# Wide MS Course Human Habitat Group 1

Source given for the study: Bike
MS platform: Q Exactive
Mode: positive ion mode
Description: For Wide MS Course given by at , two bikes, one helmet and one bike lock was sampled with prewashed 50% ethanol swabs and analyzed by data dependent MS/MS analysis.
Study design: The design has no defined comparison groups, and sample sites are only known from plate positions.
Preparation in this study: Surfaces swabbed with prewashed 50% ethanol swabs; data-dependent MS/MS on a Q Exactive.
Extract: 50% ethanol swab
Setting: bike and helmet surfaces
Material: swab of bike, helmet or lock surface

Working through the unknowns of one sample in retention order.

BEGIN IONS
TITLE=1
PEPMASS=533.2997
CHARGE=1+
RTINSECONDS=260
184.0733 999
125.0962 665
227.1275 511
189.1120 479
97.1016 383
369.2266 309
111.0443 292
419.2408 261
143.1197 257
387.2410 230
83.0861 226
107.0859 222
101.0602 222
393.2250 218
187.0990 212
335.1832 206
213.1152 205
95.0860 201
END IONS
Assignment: Losses from the precursor: C6H10O4 to 387.2410. Small ions: 125.0962 C8H13O+, 111.0443 C6H7O2+, 107.0859 C8H11+, 101.0602 C5H9O2+, 97.1016 C7H13+, 95.0860 C7H11+, 83.0861 C6H11+. Formula: undetermined. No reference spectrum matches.

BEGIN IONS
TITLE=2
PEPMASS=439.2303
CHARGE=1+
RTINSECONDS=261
439.2298 999 precursor
113.0600 617 C6H9O2+
143.1179 264
95.0860 86 C7H11+
125.0963 73 C8H13O+
285.2281 70
114.0633 67
115.0756 67 C6H11O2+
109.1014 63 C8H13+
211.0940 61 C9H16NaO4+
133.1012 61 C10H13+
107.0859 59 C8H11+
151.1116 54 C10H15O+
251.1250 48 C12H20NaO4+
195.0993 46 C9H16NaO3+
93.0704 46 C7H9+
81.0704 45 C6H9+
89.0602 45 C4H9O2+
END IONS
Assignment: Likely formula C21H36O8 ([M+Na]+, ion C21H36NaO8+). A better scan would help confirm this. Confidence 0.90.

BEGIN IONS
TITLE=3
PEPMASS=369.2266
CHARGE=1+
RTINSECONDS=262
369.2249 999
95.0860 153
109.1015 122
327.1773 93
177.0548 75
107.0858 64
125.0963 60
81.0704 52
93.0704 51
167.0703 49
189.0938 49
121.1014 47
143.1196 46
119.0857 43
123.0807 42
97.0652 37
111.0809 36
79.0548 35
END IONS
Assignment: Small ions: 125.0963 C8H13O+, 123.0807 C8H11O+, 121.1014 C9H13+, 119.0857 C9H11+, 111.0809 C7H11O+, 109.1015 C8H13+, 107.0858 C8H11+, 97.0652 C6H9O+, 95.0860 C7H11+, 93.0704 C7H9+, 81.0704 C6H9+, 79.0548 C6H7+. Formula: undetermined. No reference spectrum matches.

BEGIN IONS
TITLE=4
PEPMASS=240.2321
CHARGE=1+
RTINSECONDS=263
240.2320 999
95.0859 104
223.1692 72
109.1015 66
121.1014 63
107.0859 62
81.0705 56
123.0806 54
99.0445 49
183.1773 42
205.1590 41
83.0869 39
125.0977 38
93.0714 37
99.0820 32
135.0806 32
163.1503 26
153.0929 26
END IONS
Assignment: Best ion formula, uncertain: C15H30NO+. A better scan would help confirm this.

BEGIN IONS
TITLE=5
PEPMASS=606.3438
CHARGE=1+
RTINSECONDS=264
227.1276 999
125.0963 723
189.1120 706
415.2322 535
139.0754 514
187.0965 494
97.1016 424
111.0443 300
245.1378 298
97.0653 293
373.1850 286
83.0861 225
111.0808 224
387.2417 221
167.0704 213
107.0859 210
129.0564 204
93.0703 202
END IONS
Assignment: Small ions: 125.0963 C8H13O+, 111.0808 C7H11O+, 111.0443 C6H7O2+, 107.0859 C8H11+, 97.1016 C7H13+, 97.0653 C6H9O+, 93.0703 C7H9+, 83.0861 C6H11+. Formula: undetermined. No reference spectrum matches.

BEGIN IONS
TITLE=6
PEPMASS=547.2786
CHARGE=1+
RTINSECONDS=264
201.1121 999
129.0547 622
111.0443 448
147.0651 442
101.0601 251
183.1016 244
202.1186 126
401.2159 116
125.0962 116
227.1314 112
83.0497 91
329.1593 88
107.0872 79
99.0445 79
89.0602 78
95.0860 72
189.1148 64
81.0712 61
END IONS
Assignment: Small ions: 147.0651 C6H11O4+, 129.0547 C6H9O3+, 125.0962 C8H13O+, 111.0443 C6H7O2+, 101.0601 C5H9O2+, 99.0445 C5H7O2+, 95.0860 C7H11+, 89.0602 C4H9O2+, 83.0497 C5H7O+. Ranked ion formulas (unconfirmed): C25H44N2O9P+ (86% of fragment height). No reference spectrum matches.

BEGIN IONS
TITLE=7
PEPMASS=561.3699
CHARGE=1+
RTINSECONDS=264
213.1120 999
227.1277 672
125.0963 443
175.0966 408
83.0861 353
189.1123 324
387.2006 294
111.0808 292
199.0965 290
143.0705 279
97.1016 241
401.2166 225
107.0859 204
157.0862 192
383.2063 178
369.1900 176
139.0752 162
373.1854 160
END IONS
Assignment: Small ions: 157.0862 C8H13O3+, 143.0705 C7H11O3+, 125.0963 C8H13O+, 111.0808 C7H11O+, 107.0859 C8H11+, 97.1016 C7H13+, 83.0861 C6H11+. Formula: undetermined. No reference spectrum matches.

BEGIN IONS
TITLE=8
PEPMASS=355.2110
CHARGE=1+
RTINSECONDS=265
167.1067 999 C10H15O2+
107.0859 774 C8H11+
149.0962 169 C10H13O+
121.1014 150 C9H13+
125.0963 146 C8H13O+
189.1121 139 C9H17O4+
211.1444 132
168.1101 125
93.0704 124 C7H9+
95.0860 114 C7H11+
164.0704 105
108.0905 92
81.0705 92 C6H9+
109.1028 75
97.1027 68
109.0653 62 C7H9O+
355.2120 57 precursor
83.0862 56 C6H11+
END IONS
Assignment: Likely formula C19H30O6 ([M+H]+, ion C19H31O6+). Confidence 0.85.

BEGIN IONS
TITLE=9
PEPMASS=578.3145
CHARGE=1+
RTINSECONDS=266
227.1277 999 C12H19O4+
213.1119 702 C11H17O4+
125.0962 364 C8H13O+
189.1120 361 C9H17O4+
373.1852 257 C18H29O8+
175.0966 250 C8H15O4+
387.2002 248
401.2169 237 C20H33O8+
83.0861 235 C6H11+
525.2685 231 C27H41O10+ loss of 2 H2O + NH3
199.0964 228 C10H15O4+
97.1016 211 C7H13+
143.0702 196 C7H11O3+
543.2786 195 C27H43O11+ loss of H2O + NH3
111.0808 179 C7H11O+
228.1312 156
383.2058 155 C20H31O7+
107.0859 129 C8H11+
END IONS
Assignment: Best ion formula, uncertain: C27H48NO12+.

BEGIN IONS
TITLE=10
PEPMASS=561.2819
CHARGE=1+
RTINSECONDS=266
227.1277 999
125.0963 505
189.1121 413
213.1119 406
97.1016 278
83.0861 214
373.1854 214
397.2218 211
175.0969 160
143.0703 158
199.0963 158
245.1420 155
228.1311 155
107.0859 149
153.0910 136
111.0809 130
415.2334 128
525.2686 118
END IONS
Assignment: Ranked ion formulas (unconfirmed): C27H46O10P+ (92% of fragment height). Assuming C27H46O10P+: assigned ions: 397.2218 C21H33O7+, 227.1277 C12H19O4+, 213.1119 C11H17O4+, 199.0963 C10H15O4+, 189.1121 C9H17O4+, 175.0969 C8H15O4+, 153.0910 C9H13O2+, 143.0703 C7H11O3+, 125.0963 C8H13O+, 111.0809 C7H11O+, 107.0859 C8H11+, 97.1016 C7H13+, 83.0861 C6H11+. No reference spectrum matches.

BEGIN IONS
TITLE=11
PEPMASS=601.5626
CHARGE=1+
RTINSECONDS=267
240.2320 999 C15H30NO+
301.2847 437 C17H37N2O2+
241.2353 184
302.2875 99
END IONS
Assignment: Best ion formula, uncertain: C34H73N4O4+. Confidence 0.78.
Ranked candidates for C17H36N2O2 [2M+H]+: lauramidopropyl dimethylamine oxide, CCCCCCCCCCCC(=O)NCCC[N+](C)(C)[O-] 30%; not listed 70%

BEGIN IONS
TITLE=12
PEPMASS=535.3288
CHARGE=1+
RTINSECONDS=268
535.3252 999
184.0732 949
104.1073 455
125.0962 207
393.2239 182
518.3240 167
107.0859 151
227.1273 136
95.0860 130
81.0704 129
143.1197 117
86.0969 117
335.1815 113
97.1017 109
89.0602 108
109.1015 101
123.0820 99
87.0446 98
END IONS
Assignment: Small ions: 125.0962 C8H13O+, 109.1015 C8H13+, 107.0859 C8H11+, 104.1073 C5H14NO+, 97.1017 C7H13+, 95.0860 C7H11+, 89.0602 C4H9O2+, 87.0446 C4H7O2+, 86.0969 C5H12N+, 81.0704 C6H9+. Often a marker: 104.1073 (choline); isomers are possible. Formula: undetermined. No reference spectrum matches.

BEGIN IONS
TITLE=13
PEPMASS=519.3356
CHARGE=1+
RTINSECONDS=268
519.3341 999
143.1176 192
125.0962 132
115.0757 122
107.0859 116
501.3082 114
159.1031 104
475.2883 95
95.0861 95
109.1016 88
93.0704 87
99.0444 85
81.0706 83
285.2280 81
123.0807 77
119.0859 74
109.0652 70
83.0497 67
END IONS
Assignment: Small ions: 143.1176 C7H15N2O+, 125.0962 C8H13O+, 123.0807 C8H11O+, 119.0859 C9H11+, 115.0757 C6H11O2+, 109.1016 C8H13+, 109.0652 C7H9O+, 107.0859 C8H11+, 99.0444 C5H7O2+, 95.0861 C7H11+, 93.0704 C7H9+, 83.0497 C5H7O+. Ranked ion formulas (unconfirmed): C28H47N4O3S+ (84% of fragment height). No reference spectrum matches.

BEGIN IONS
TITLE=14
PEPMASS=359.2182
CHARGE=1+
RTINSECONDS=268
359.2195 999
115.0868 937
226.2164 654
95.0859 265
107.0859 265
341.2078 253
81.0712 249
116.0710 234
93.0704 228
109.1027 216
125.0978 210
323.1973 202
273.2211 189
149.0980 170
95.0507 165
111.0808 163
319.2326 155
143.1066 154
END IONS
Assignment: Best ion formula, uncertain: C20H32NaO4+. A better scan would help confirm this.

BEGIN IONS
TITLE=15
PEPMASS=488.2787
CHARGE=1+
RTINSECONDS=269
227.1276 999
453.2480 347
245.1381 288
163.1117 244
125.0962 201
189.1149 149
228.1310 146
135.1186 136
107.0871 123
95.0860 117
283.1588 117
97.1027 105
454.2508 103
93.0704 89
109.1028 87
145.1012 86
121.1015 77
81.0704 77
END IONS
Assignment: Small ions: 163.1117 C11H15O+, 145.1012 C11H13+, 125.0962 C8H13O+, 121.1015 C9H13+, 95.0860 C7H11+, 93.0704 C7H9+, 81.0704 C6H9+. Formula: undetermined. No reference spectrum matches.

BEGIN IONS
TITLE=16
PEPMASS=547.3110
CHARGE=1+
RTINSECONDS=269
125.0962 999 C8H13O+
227.1275 994 C12H19O4+
189.1120 932 C9H17O4+
97.1016 625 C7H13+
83.0861 601 C6H11+
213.1119 521 C11H17O4+
175.0964 511 C8H15O4+
245.1379 487 C12H21O5+
143.0702 434 C7H11O3+
111.0807 396 C7H11O+
341.1954 348 C18H29O6+
511.2902 313 C27H43O9+ loss of 2 H2O
369.2281 282 C20H33O6+
529.3000 273 C27H45O10+ loss of H2O
359.2064 258 C18H31O7+
373.2225 242 C19H33O7+
199.0964 238 C10H15O4+
107.0858 231 C8H11+
END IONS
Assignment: Best ion formula, uncertain: C27H47O11+.

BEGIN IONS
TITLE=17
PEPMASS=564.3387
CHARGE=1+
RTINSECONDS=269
227.1276 999 C12H19O4+
125.0962 845 C8H13O+
189.1121 801 C9H17O4+
245.1379 539 C12H21O5+
97.1016 483 C7H13+
213.1119 461 C11H17O4+
175.0965 441 C8H15O4+
529.3001 396 C27H45O10+ loss of H2O + NH3
341.1955 390 C18H29O6+
83.0861 388 C6H11+
143.0703 383 C7H11O3+
511.2895 381 C27H43O9+ loss of 2 H2O + NH3
359.2059 354 C18H31O7+
369.2276 307 C20H33O6+
111.0808 297 C7H11O+
373.2219 276 C19H33O7+
387.2051 257
387.2441 238
END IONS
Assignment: Best ion formula, uncertain: C27H50NO11+.

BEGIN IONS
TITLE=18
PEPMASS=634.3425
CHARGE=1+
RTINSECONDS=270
227.1277 999 C12H19O4+
125.0962 424 C8H13O+
189.1121 418 C9H17O4+
415.2326 363 C21H35O8+
139.0753 350 C8H11O2+
167.0702 296 C9H11O3+
411.1999 250
97.1016 236 C7H13+
245.1379 204 C12H21O5+
581.2933 170
397.2218 151 C21H33O7+
429.2083 127
228.1312 118
93.0704 109 C7H9+
107.0859 108 C8H11+
83.0861 102 C6H11+
171.1017 98 C9H15O3+
416.2349 95
END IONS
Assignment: Best ion formula, uncertain: C30H52NO13+. Confidence 0.69.

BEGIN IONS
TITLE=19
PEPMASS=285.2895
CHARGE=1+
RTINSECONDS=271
240.2319 999 C15H30NO+ loss of C2H7N
285.2897 589 precursor
241.2354 200
95.0859 77 C7H11+
81.0705 59 C6H9+
93.0702 55 C7H9+
109.1015 53 C8H13+
83.0861 44 C6H11+
125.0961 39
97.1015 34
245.0700 33
107.0861 32
217.0747 32
END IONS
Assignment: Likely N-[3-(Dimethylamino)propyl]dodecanamide, CCCCCCCCCCCC(=O)NCCCN(C)C or a close isomer (C17H36N2O, [M+H]+). Likely class: Fatty Acyls. Confidence 0.85.
Ranked candidates for C17H36N2O [M+H]+: N-[3-(Dimethylamino)propyl]dodecanamide, CCCCCCCCCCCC(=O)NCCCN(C)C 85%; not listed 15%

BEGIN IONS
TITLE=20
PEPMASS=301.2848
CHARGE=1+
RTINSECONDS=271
240.2320 999 C15H30NO+ loss of C2H7NO
241.2353 205
301.2847 117 precursor
END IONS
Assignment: Likely lauramidopropyl dimethylamine oxide, CCCCCCCCCCCC(=O)NCCC[N+](C)(C)[O-] or a close isomer (C17H36N2O2, [M+H]+). Likely class: Fatty Acyls. Confidence 0.76.
Ranked candidates for C17H36N2O2 [M+H]+: lauramidopropyl dimethylamine oxide, CCCCCCCCCCCC(=O)NCCC[N+](C)(C)[O-] 76%; not listed 24%

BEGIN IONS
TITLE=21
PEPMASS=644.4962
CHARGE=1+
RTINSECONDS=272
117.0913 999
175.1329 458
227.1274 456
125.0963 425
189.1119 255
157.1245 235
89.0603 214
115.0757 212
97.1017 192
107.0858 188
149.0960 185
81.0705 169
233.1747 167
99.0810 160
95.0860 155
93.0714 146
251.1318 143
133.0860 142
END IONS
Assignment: Small ions: 149.0960 C10H13O+, 133.0860 C6H13O3+, 125.0963 C8H13O+, 117.0913 C6H13O2+, 115.0757 C6H11O2+, 107.0858 C8H11+, 99.0810 C6H11O+, 97.1017 C7H13+, 95.0860 C7H11+, 89.0603 C4H9O2+, 81.0705 C6H9+. Often a marker: 89.0603 (polyethylene glycol unit); isomers are possible. Formula: undetermined. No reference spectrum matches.

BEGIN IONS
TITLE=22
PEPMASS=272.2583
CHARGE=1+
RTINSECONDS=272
272.2582 999 precursor
104.0710 227 C4H10NO2+
85.1017 14 C6H13+
105.0744 11
END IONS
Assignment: Likely 2-(Dodecyldimethylammonio)acetate, CCCCCCCCCCCC[N+](C)(C)CC(=O)[O-] or a close isomer (C16H33NO2, [M+H]+). Likely class: Carboxylic acids and derivatives. Confidence 0.79.
Ranked candidates for C16H33NO2 [M+H]+: 2-(Dodecyldimethylammonio)acetate, CCCCCCCCCCCC[N+](C)(C)CC(=O)[O-] 79%; not listed 21%

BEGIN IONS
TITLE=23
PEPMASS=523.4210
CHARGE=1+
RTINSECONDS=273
145.1223 999 C8H17O2+
447.3460 288
107.0871 172
125.0977 158
146.1276 127
109.1016 127 C8H13+
109.0651 120 C7H9O+
93.0703 120 C7H9+
95.0870 120
99.0445 111 C5H7O2+
133.1014 106 C10H13+
123.0822 102
81.0706 99 C6H9+
95.0497 99 C6H7O+
89.0602 97
119.0857 92 C9H11+
127.1119 90 C8H15O+
163.1122 86 C11H15O+
END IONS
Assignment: Best ion formula, uncertain: C28H59O8+. The call may need more than this one scan. Confidence 0.56.
Ranked candidates for C28H58O8 [M+H]+: CCCCCCCCCCCCCCOCCOCCOCCOCCOCCOCCOCCO 26%; not listed 74%

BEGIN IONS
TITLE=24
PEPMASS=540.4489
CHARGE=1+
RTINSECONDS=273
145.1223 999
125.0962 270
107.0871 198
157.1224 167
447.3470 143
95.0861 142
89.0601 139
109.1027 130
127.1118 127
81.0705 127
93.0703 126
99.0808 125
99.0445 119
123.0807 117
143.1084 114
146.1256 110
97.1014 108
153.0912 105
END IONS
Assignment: Small ions: 157.1224 C9H17O2+, 153.0912 C9H13O2+, 145.1223 C8H17O2+, 127.1118 C8H15O+, 125.0962 C8H13O+, 123.0807 C8H11O+, 99.0808 C6H11O+, 99.0445 C5H7O2+, 97.1014 C7H13+, 95.0861 C7H11+, 93.0703 C7H9+, 89.0601 C4H9O2+, 81.0705 C6H9+. Formula: undetermined. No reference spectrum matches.

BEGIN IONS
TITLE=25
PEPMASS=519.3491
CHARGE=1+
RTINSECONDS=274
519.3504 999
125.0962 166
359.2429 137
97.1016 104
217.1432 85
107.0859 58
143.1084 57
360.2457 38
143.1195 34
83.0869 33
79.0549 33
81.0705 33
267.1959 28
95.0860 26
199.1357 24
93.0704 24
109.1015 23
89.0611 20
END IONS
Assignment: Small ions: 125.0962 C8H13O+, 109.1015 C8H13+, 107.0859 C8H11+, 97.1016 C7H13+, 95.0860 C7H11+, 93.0704 C7H9+, 81.0705 C6H9+, 79.0549 C6H7+. Formula: undetermined. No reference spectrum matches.
